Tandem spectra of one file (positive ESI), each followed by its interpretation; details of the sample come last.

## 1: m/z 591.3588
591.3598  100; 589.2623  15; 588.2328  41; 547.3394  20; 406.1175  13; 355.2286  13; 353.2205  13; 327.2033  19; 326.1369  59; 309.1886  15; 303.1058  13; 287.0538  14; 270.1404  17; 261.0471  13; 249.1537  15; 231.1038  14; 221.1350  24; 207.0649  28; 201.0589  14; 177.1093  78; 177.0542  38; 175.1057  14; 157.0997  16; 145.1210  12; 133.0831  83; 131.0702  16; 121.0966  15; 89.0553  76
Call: Ion formula probably C26H55O14+. A better scan would help confirm this. Much of the strong signal is not assigned to this ion. Retention time: 2.5 min.

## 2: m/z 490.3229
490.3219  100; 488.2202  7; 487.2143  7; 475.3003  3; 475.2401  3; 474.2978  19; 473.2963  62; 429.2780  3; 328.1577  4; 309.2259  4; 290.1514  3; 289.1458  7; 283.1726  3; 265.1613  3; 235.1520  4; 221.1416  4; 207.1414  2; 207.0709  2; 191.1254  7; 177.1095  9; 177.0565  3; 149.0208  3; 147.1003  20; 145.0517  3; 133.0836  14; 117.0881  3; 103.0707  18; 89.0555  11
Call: Ion formula probably C21H48NO11+. A better scan would help confirm this. Retention time: 2.6 min.

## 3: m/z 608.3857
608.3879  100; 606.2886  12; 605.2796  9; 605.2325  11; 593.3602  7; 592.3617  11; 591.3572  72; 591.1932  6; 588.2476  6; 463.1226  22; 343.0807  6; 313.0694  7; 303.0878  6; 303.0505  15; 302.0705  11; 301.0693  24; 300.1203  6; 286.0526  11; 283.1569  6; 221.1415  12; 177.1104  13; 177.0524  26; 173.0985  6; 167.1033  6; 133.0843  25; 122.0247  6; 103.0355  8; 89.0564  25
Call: Likely HO-PEG13-OH, OCCOCCOCCOCCOCCOCCOCCOCCOCCOCCOCCOCCOCCO (C26H54O14, [M+NH4]+). Retention time: 2.6 min.

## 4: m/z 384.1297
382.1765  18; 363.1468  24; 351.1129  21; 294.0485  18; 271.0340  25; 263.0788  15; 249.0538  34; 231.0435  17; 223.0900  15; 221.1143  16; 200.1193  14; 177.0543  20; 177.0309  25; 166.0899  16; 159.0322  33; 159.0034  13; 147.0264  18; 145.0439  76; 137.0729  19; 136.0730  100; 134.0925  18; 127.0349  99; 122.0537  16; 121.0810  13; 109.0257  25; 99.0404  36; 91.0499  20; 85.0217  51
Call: The ion is C17H22NO9+. A better scan would help confirm this. Much of the strong signal is not assigned to this ion. Retention time: 2.6 min.

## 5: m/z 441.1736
441.1741  100 C19H30NaO10+ (precursor); 439.1655  1; 439.1154  2; 423.1642  6; 398.1953  2; 397.1841  14 C18H30NaO8+ (loss of CO2); 380.1774  2 C18H29NaO7+•; 379.1741  3; 355.1705  3 C16H28NaO7+ (loss of C3H2O3); 340.1964  1; 337.1568  1; 327.1973  1; 290.0532  1; 289.0460  5; 261.1534  2; 260.1353  1; 245.1757  1; 245.0478  1 C6H13O10+; 231.0890  1; 193.1189  3 C10H18NaO2+; 173.0807  2 C8H13O4+; 160.0364  1; 152.1056  1; 150.0533  1; 135.1201  1; 107.0776  1; 97.0262  1 C3H6NaO2+; 81.0815  1
Call: Ion formula probably C19H30NaO10+. Estimated probability 0.84. Retention time: 2.6 min.

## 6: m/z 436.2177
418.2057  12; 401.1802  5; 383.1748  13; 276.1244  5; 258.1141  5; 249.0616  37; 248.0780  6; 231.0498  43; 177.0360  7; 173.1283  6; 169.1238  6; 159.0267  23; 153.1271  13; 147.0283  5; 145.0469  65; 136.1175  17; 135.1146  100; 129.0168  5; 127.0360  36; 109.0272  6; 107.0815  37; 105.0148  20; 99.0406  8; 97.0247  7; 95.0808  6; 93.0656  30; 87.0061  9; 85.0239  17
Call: The ion is C19H34NO10+. A better scan would help confirm this. Much of the strong signal is not assigned to this ion. Retention time: 2.6 min.

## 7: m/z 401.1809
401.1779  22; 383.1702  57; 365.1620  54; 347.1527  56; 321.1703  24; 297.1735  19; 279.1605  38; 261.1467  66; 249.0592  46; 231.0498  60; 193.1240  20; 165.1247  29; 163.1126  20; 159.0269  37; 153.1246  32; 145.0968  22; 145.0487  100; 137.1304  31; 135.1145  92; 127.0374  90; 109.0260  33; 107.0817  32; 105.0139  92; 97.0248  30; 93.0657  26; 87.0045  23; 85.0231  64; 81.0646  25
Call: Ion formula probably C19H29O9+. A better scan would help confirm this. Retention time: 2.6 min.

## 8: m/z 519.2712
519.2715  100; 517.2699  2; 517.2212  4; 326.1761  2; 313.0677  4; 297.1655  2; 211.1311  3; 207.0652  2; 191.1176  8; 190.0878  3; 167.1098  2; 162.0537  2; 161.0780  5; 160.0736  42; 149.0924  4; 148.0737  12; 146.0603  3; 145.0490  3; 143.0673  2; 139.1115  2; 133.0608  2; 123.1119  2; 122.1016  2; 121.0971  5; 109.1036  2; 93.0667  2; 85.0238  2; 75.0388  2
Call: Ion formula probably C27H39N2O8+. A better scan would help confirm this. Retention time: 2.6 min.

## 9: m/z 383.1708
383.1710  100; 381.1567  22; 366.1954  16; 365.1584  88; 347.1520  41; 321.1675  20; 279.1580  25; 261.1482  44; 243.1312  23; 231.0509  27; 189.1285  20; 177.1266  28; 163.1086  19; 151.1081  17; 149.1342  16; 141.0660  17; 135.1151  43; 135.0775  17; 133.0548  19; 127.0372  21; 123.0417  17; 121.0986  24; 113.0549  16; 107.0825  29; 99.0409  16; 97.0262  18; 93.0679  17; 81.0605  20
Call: Ion formula probably C19H27O8+. Another ion of the same compound would help confirm this. Much of the strong signal is not assigned to this ion. Retention time: 2.6 min.

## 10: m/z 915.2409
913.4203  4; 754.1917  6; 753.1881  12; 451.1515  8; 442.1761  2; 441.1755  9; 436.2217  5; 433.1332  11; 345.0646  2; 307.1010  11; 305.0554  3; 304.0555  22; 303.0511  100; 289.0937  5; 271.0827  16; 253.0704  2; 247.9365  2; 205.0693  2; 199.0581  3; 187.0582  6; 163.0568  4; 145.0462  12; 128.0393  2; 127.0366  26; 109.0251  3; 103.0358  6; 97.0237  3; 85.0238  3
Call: Ion formula probably C39H47O25+. A better scan would help confirm this. Retention time: 2.6 min.

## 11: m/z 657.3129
509.1335  4; 348.0796  8; 347.0761  32 C17H15O8+; 332.0510  8; 226.1504  11; 225.1488  67 C13H21O3+; 208.1411  10; 207.1380  75 C13H19O2+; 189.1254  15 C13H17O+; 179.1427  16 C12H19O+; 170.0885  8; 169.0851  100 C9H13O3+; 165.0905  4; 162.1331  4; 161.1312  27 C12H17+; 152.0782  10; 151.0737  87 C9H11O2+; 133.0974  4; 133.0626  12; 125.0559  15; 123.0777  12; 121.0986  19; 119.0823  7; 107.0815  4; 105.0654  6; 95.0821  7; 93.0658  13; 81.0653  6
Call: Ion formula probably C32H49O14+. Estimated probability 0.62. Retention time: 2.6 min.

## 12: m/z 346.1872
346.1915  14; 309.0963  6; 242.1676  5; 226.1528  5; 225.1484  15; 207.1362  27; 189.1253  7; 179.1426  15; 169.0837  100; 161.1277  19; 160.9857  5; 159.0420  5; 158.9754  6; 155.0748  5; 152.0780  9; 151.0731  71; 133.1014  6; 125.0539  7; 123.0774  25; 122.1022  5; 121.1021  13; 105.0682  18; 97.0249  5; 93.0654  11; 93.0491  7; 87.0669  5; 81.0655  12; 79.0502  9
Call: Ion formula probably C16H28NO7+. Another ion of the same compound would help confirm this. Much of the strong signal is not assigned to this ion. Retention time: 2.6 min.

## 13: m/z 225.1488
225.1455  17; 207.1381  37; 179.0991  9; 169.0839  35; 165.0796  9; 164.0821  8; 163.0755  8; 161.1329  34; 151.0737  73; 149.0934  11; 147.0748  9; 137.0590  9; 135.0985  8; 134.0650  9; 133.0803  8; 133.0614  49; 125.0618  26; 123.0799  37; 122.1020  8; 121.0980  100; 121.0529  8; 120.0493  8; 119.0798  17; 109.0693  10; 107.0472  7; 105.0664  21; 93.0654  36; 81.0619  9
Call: Ion formula probably C13H21O3+. A better scan would help confirm this. Much of the strong signal is not assigned to this ion. Retention time: 2.6 min.

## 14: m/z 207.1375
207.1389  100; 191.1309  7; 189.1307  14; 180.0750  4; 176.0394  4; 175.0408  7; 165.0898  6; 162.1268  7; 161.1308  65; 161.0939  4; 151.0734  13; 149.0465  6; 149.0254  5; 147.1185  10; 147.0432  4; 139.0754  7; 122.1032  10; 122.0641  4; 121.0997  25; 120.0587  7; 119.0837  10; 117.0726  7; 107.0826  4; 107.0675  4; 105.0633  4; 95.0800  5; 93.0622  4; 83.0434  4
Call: Formula candidates: C13H19O2+, score 0.78. If C13H19O2+: assigned ions: 165.0898 C10H13O2+, 161.1308 C12H17+, 139.0754 C8H11O2+, 121.0997 C9H13+. Losses from the precursor: CH2O2 to 161.1308, C4H8 to 151.0734. Retention time: 2.6 min.

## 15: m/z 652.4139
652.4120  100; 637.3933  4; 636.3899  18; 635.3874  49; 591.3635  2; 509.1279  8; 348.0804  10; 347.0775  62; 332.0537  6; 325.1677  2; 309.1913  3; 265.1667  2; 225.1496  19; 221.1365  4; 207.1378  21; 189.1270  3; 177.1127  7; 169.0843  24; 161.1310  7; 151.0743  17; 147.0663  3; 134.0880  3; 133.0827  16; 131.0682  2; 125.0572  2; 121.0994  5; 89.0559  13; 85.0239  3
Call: Ion formula probably C28H62NO15+. A better scan would help confirm this. Retention time: 2.6 min.

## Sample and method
Organism or sample type: Citrus sinensis
Acquired on: maXis 4G
Material: leaf
Extract: ethanol (100%)
Dataset: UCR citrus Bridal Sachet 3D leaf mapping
